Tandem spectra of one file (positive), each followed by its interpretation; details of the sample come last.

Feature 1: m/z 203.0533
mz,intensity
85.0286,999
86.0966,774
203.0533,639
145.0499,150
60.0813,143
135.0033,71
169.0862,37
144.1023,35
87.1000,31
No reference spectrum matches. No formula scored well. Fragments with one fitting formula: 85.0286 C4H5O2+. Commonly read as 85.0286 (the acylcarnitine marker), though other structures fit. Observed at 0.4 min.

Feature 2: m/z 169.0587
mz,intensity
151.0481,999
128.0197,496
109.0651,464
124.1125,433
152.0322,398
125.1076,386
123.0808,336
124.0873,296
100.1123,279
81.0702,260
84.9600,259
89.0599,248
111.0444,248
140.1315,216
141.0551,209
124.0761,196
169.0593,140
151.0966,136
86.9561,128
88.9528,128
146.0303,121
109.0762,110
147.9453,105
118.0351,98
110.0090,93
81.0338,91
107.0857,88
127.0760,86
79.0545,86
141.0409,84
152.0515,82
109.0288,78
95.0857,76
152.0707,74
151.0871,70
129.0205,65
Ion C5H10N2NaO3+, likely [M+Na]+ of C5H10N2O3; structure open. Some main peaks are unassigned, so the spectrum may be mixed. Observed at 0.5 min.

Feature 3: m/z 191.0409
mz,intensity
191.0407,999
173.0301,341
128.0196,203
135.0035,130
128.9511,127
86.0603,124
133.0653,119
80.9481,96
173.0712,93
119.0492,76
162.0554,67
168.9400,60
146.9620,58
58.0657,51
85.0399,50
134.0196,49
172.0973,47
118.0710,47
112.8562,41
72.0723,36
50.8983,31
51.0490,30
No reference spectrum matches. No formula scored well. Mass differences fit H2O to 173.0301. Observed at 0.5 min.

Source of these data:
Organism or sample type: Homo sapiens
MS platform: Q Exactive
Run details: material: serum
Study: U19 T1000 Serum Untargeted Metabolomics
Repository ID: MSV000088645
